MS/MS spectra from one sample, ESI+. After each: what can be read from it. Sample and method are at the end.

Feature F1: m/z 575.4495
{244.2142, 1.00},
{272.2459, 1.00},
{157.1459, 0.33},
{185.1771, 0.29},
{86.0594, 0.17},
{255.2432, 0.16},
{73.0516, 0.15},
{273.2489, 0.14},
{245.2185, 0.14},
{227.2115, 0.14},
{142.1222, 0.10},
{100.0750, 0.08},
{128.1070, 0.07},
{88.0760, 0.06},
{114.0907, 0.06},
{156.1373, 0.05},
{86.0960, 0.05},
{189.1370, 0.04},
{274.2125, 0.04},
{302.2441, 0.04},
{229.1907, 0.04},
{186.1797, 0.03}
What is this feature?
Low-mass fragments fit 128.1070 C7H14NO+, 88.0760 C4H10NO+, 86.0594 C4H8NO+. It comes off at 11.2 min.

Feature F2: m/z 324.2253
{207.1588, 1.00},
{251.1730, 0.79},
{239.1492, 0.66},
{324.2266, 0.59} (C15H31N3NaO3+ precursor),
{294.2285, 0.36},
{95.0338, 0.32},
{108.0415, 0.21} (C4H7NNaO+),
{122.0576, 0.16} (C5H9NNaO+),
{208.1642, 0.10},
{178.1196, 0.10} (C9H17NNaO+ (loss of C6H14N2O2)),
{110.0571, 0.09} (C4H9NNaO+),
{252.1763, 0.09},
{150.0887, 0.07} (C7H13NNaO+ (loss of C8H18N2O2)),
{240.1519, 0.07},
{295.2307, 0.07},
{262.2137, 0.06},
{164.1039, 0.05} (C8H15NNaO+ (loss of C7H16N2O2)),
{222.1458, 0.04} (C11H21NNaO2+ (loss of C4H10N2O))
Annotation?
C15H31N3NaO3+; most likely C15H31N3O3 as [M+Na]+. No structure assigned. Another ion of the same compound would help confirm this. Estimated probability 0.82. It comes off at 11.3 min.

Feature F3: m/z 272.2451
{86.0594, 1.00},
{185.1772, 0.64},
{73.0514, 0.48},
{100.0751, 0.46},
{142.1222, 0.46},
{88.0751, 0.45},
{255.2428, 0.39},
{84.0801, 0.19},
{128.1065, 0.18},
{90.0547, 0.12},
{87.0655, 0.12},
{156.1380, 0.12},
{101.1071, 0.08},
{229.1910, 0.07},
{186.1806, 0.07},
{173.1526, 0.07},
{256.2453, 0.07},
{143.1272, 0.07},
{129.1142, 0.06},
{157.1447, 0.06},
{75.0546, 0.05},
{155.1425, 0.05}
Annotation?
Low-mass fragments fit 101.1071 C5H13N2+, 75.0546 C2H7N2O+. It comes off at 11.4 min.

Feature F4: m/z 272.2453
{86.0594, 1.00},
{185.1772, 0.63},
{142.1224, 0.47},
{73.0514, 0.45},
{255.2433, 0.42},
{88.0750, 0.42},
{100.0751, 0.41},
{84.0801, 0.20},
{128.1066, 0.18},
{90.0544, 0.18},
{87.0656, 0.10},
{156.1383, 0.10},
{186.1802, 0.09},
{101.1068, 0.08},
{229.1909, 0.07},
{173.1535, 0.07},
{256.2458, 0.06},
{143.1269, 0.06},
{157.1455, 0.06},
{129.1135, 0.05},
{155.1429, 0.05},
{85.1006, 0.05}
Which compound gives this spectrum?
Low-mass fragments fit 101.1068 C5H13N2+. It comes off at 11.3 min.

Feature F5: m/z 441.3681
{338.3050, 1.00} (C21H40NO2+ (loss of C4H9NO2)),
{112.0756, 0.27} (C6H10NO+),
{441.3686, 0.25} (C25H49N2O4+ precursor),
{339.3083, 0.20},
{253.2527, 0.17} (C17H33O+ (loss of C8H16N2O3)),
{340.3209, 0.11} (C21H42NO2+ (loss of C4H7NO2)),
{322.3093, 0.08} (C21H40NO+ (loss of C4H9NO3)),
{100.0755, 0.05} (C5H10NO+)
Identity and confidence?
Best ion formula, uncertain: C25H49N2O4+. Estimated probability 0.62. It comes off at 11.3 min.

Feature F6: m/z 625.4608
{324.2256, 1.00},
{251.1731, 0.36},
{207.1591, 0.26},
{325.2293, 0.19},
{239.1490, 0.17},
{95.0335, 0.12},
{294.2274, 0.08},
{108.0416, 0.07} (C4H7NNaO+),
{122.0569, 0.06} (C5H9NNaO+),
{252.1764, 0.06},
{110.0574, 0.05} (C4H9NNaO+),
{178.1203, 0.05} (C9H17NNaO+),
{623.0317, 0.05},
{208.1638, 0.03},
{164.1052, 0.03},
{150.0886, 0.03},
{222.1453, 0.02},
{136.0727, 0.02},
{240.1537, 0.02},
{137.0800, 0.02},
{262.2153, 0.02},
{326.2297, 0.02}
What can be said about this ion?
Best ion formula, uncertain: C30H62N6NaO6+. Estimated probability 0.80. It comes off at 11.4 min.

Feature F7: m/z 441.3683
{338.3051, 1.00} (C21H40NO2+ (loss of C4H9NO2)),
{112.0752, 0.34} (C6H10NO+),
{253.2525, 0.21} (C17H33O+ (loss of C8H16N2O3)),
{322.3116, 0.19},
{339.3087, 0.19},
{441.3687, 0.18} (C25H49N2O4+ precursor),
{340.3192, 0.18} (C21H42NO2+ (loss of C4H7NO2)),
{98.0588, 0.05} (C5H8NO+),
{254.2568, 0.05},
{95.0846, 0.05} (C7H11+),
{100.0755, 0.04},
{113.0776, 0.03},
{97.1011, 0.03}
Which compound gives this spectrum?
Best ion formula, uncertain: C25H49N2O4+. Estimated probability 0.62. It comes off at 11.3 min.

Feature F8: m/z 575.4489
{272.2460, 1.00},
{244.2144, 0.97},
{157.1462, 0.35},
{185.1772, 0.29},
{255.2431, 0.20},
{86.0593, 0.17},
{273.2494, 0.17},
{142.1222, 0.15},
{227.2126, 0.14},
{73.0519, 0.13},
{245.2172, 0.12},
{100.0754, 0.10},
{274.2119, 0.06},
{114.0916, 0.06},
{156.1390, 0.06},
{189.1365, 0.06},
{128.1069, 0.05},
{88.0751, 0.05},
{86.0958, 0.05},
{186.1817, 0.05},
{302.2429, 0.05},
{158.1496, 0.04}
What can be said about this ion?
Low-mass fragments fit 128.1069 C7H14NO+, 114.0916 C6H12NO+, 88.0751 C4H10NO+, 86.0958 C5H12N+, 86.0593 C4H8NO+. It comes off at 11.2 min.

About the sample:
Source: Burkholderia cenocepacia
MS platform: impact II
Extract: ethyl acetate
Medium: M9 minimal medium
Genotype: wild type
Strain: K56-2
Method: positive mode, impact II
Study: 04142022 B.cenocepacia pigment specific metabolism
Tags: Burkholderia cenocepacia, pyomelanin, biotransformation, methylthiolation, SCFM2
